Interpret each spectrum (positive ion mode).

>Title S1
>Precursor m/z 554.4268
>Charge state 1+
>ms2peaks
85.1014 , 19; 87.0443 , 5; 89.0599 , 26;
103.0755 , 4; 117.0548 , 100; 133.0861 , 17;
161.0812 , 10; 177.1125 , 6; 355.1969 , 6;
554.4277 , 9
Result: Likely CCCCCCCCCCCCCOCCOCCOCCOCCOCCOCCOCC(=O)OC or a close isomer (C28H56O9, [M+NH4]+). Observed at 670 s.
Chance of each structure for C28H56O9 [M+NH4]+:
  CCCCCCCCCCCCCOCCOCCOCCOCCOCCOCCOCC(=O)OC (0.71)
  not listed (0.29)
Peak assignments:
  554.4277 precursor
  355.1969 C15H31O9+
  177.1125 C8H17O4+
  161.0812 C7H13O4+
  117.0548 C5H9O3+
  89.0599 C4H9O2+
  87.0443 C4H7O2+
  85.1014 C6H13+

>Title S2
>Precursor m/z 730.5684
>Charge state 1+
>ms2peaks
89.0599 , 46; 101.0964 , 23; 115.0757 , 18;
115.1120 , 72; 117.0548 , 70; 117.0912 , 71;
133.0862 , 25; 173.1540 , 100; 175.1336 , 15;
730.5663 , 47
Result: Likely formula C37H76O12 ([M+NH4]+, ion C37H80NO12+). Class: Organooxygen compounds. A better scan would help confirm this. Observed at 669 s.
Peak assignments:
  730.5663 precursor
  175.1336 C9H19O3+
  173.1540 C10H21O2+
  117.0912 C6H13O2+
  117.0548 C5H9O3+
  115.1120 C7H15O+
  115.0757 C6H11O2+
  101.0964 C6H13O+
  89.0599 C4H9O2+

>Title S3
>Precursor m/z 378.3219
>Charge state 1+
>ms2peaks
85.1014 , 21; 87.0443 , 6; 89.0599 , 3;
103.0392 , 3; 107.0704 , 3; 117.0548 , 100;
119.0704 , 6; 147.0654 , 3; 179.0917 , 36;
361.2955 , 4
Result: [M+NH4]+ of C20H40O5; a weak lead is methyl 2-[2-(2-tridecoxyethoxy)ethoxy]acetate, CCCCCCCCCCCCCOCCOCCOCC(=O)OC or something close to it. Observed at 670 s.
Chance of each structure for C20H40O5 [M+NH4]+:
  methyl 2-[2-(2-tridecoxyethoxy)ethoxy]acetate, CCCCCCCCCCCCCOCCOCCOCC(=O)OC (0.54)
  not listed (0.46)
Peak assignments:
  361.2955 C20H41O5+ loss of NH3
  179.0917 C7H15O5+
  119.0704 C5H11O3+
  117.0548 C5H9O3+
  87.0443 C4H7O2+
  85.1014 C6H13+

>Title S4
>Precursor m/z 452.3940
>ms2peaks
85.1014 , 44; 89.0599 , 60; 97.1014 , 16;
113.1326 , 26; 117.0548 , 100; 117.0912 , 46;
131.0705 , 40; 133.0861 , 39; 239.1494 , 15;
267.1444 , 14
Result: Likely formula C24H50O6 ([M+NH4]+, ion C24H54NO6+). A better scan would help confirm this. Observed at 668 s.
Chance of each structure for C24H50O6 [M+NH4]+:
  CCCCCCCCCCCCOCC(C)OCC(C)OCCOCCOCCO (0.06)
  CCCCCCCCCCCCCCOCCOCCOCCOCCOCCO (0.06)
  not listed (0.88)
Peak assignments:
  239.1494 C10H23O6+
  131.0705 C6H11O3+
  117.0912 C6H13O2+
  117.0548 C5H9O3+
  113.1326 C8H17+
  97.1014 C7H13+
  85.1014 C6H13+

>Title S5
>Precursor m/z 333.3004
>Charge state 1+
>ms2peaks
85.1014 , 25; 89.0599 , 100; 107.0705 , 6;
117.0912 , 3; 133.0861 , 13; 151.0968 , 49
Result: [M+H]+ of C19H40O4; a weak lead is 2-[2-(2-tridecoxyethoxy)ethoxy]ethanol, CCCCCCCCCCCCCOCCOCCOCCO or something close to it. Class: Organooxygen compounds. Observed at 669 s.
Chance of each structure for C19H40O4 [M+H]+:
  2-[2-(2-tridecoxyethoxy)ethoxy]ethanol, CCCCCCCCCCCCCOCCOCCOCCO (0.62)
  2-[2-[2-(11-methyldodecoxy)ethoxy]ethoxy]ethanol, CC(C)CCCCCCCCCCOCCOCCOCCO (0.04)
  not listed (0.34)
Peak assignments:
  151.0968 C6H15O4+
  107.0705 C4H11O3+
  85.1014 C6H13+

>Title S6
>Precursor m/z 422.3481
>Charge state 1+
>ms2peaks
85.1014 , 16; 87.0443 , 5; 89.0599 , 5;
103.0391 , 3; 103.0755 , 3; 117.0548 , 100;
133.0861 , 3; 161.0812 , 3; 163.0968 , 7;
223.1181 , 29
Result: [M+NH4]+ of C22H44O6; a weak lead is methyl 2-[2-[2-(2-tridecoxyethoxy)ethoxy]ethoxy]acetate, CCCCCCCCCCCCCOCCOCCOCCOCC(=O)OC or something close to it. Class: Carboxylic acids and derivatives. Observed at 669 s.
Chance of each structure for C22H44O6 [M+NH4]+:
  methyl 2-[2-[2-(2-tridecoxyethoxy)ethoxy]ethoxy]acetate, CCCCCCCCCCCCCOCCOCCOCCOCC(=O)OC (0.62)
  not listed (0.38)
Peak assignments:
  223.1181 C9H19O6+
  163.0968 C7H15O4+
  117.0548 C5H9O3+
  87.0443 C4H7O2+
  85.1014 C6H13+

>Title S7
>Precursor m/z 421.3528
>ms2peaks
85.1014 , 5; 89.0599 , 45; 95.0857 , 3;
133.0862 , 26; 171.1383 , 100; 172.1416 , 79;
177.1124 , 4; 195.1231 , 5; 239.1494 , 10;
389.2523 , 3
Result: Likely formula C23H48O6 ([M+H]+, ion C23H49O6+). Observed at 668 s.
Chance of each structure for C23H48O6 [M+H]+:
  2-[2-[2-[2-(2-tridecoxyethoxy)ethoxy]ethoxy]ethoxy]ethanol, CCCCCCCCCCCCCOCCOCCOCCOCCOCCO (0.26)
  not listed (0.74)
Peak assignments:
  239.1494 C10H23O6+
  195.1231 C8H19O5+
  171.1383 C10H19O2+
  85.1014 C6H13+

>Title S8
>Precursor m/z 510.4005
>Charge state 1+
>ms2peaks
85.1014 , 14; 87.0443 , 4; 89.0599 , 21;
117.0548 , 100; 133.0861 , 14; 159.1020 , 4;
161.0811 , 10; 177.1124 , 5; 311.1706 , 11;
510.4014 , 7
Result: [M+NH4]+ of C26H52O8; a weak lead is CCCCCCCCCCCCCOCCOCCOCCOCCOCCOCC(=O)OC or something close to it. Observed at 671 s.
Chance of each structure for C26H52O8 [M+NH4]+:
  CCCCCCCCCCCCCOCCOCCOCCOCCOCCOCC(=O)OC (0.52)
  not listed (0.48)
Peak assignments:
  510.4014 precursor
  311.1706 C13H27O8+
  177.1124 C8H17O4+
  161.0811 C7H13O4+
  159.1020 C8H15O3+
  117.0548 C5H9O3+
  89.0599 C4H9O2+
  87.0443 C4H7O2+
  85.1014 C6H13+

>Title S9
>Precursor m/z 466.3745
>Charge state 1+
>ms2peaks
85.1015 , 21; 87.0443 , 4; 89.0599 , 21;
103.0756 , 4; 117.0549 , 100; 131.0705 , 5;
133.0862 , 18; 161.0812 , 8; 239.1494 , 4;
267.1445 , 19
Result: [M+NH4]+ of C24H48O7; a weak lead is CCCCCCCCCCCCCOCCOCCOCCOCCOCC(=O)OC or something close to it. Observed at 674 s.
Chance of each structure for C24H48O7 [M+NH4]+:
  CCCCCCCCCCCCCOCCOCCOCCOCCOCC(=O)OC (0.62)
  not listed (0.38)
Peak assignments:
  267.1445 C11H23O7+
  161.0812 C7H13O4+
  131.0705 C6H11O3+
  117.0549 C5H9O3+
  103.0756 C5H11O2+
  85.1015 C6H13+

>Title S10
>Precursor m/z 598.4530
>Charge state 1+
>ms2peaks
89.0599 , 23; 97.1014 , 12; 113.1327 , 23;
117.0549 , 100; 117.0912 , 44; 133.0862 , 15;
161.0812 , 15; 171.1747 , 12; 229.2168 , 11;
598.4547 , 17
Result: [M+NH4]+ of C30H60O10; a weak lead is CCCCCCCCCCCCCOCCOCCOCCOCCOCCOCCOCCOCC(=O)OC or something close to it. Class: Carboxylic acids and derivatives. Observed at 672 s.
Chance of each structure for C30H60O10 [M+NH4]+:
  CCCCCCCCCCCCCOCCOCCOCCOCCOCCOCCOCCOCC(=O)OC (0.57)
  not listed (0.43)
Peak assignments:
  598.4547 precursor
  229.2168 C14H29O2+
  171.1747 C11H23O+
  161.0812 C7H13O4+
  117.0912 C6H13O2+
  117.0549 C5H9O3+
  113.1327 C8H17+
  97.1014 C7H13+
  89.0599 C4H9O2+

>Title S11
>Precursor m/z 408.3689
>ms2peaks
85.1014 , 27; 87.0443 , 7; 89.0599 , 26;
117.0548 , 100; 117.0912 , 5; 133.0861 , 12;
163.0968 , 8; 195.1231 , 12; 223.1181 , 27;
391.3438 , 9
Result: [M+NH4]+ of C22H46O5; a weak lead is 2-[2-[2-(2-tetradecoxyethoxy)ethoxy]ethoxy]ethanol, CCCCCCCCCCCCCCOCCOCCOCCOCCO or something close to it. A better scan would help confirm this. Observed at 670 s.
Chance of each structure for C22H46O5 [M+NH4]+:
  2-[2-[2-(2-tetradecoxyethoxy)ethoxy]ethoxy]ethanol, CCCCCCCCCCCCCCOCCOCCOCCOCCO (0.59)
  not listed (0.41)
Peak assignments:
  195.1231 C8H19O5+
  163.0968 C7H15O4+
  117.0912 C6H13O2+
  117.0548 C5H9O3+
  87.0443 C4H7O2+
  85.1014 C6H13+

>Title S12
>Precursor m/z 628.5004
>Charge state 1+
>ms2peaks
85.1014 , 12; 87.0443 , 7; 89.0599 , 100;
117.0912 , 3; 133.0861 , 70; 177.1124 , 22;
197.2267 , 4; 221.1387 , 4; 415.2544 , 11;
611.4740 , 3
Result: Likely formula C32H66O10 ([M+NH4]+, ion C32H70NO10+). Observed at 675 s.
Chance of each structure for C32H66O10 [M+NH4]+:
  CCCCCCCCCCCCCCOCCOCCOCCOCCOCCOCCOCCOCCOCCO (0.30)
  not listed (0.70)
Peak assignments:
  415.2544 C18H39O10+
  177.1124 C8H17O4+
  89.0599 C4H9O2+
  87.0443 C4H7O2+
  85.1014 C6H13+

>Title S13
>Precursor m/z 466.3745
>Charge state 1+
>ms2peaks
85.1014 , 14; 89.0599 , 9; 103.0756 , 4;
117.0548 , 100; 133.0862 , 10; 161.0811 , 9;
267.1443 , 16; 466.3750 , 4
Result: [M+NH4]+ of C24H48O7; a weak lead is CCCCCCCCCCCCCOCCOCCOCCOCCOCC(=O)OC or something close to it. Class: Carboxylic acids and derivatives. Observed at 668 s.
Chance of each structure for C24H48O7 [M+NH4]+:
  CCCCCCCCCCCCCOCCOCCOCCOCCOCC(=O)OC (0.62)
  not listed (0.38)
Peak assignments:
  466.3750 precursor
  267.1443 C11H23O7+
  161.0811 C7H13O4+
  117.0548 C5H9O3+
  103.0756 C5H11O2+
  85.1014 C6H13+

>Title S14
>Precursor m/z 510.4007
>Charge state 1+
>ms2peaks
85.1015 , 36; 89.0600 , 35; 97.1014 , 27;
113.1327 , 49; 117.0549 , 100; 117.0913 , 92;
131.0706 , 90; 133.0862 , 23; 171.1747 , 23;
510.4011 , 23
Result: Likely formula C26H52O8 ([M+NH4]+, ion C26H56NO8+). Observed at 676 s.
Peak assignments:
  510.4011 precursor
  171.1747 C11H23O+
  131.0706 C6H11O3+
  117.0913 C6H13O2+
  117.0549 C5H9O3+
  113.1327 C8H17+
  97.1014 C7H13+
  89.0600 C4H9O2+
  85.1015 C6H13+

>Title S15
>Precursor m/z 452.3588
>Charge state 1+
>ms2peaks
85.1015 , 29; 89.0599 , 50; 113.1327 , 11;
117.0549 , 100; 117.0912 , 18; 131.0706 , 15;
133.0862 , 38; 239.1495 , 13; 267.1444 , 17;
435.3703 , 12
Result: Likely formula C23H46O7 ([M+NH4]+, ion C23H50NO7+). Observed at 669 s.
Chance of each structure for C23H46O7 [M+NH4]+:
  CCCCCCCCCCCCOCCOCCOCCOCCOCC(=O)OC (0.09)
  CCCCCCCCCCOCCOCCOCCOCCOCCC(=O)OCC (0.06)
  CCCCCCCCCCCCOCCOCCOCCOCCOCCC(=O)O (0.04)
  not listed (0.81)
Peak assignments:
  267.1444 C11H23O7+
  239.1495 C10H23O6+
  131.0706 C6H11O3+
  117.0912 C6H13O2+
  117.0549 C5H9O3+
  113.1327 C8H17+
  89.0599 C4H9O2+
  85.1015 C6H13+

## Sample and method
Source given for the study: environmental samples
Mass spectrometer: Q Exactive
Material: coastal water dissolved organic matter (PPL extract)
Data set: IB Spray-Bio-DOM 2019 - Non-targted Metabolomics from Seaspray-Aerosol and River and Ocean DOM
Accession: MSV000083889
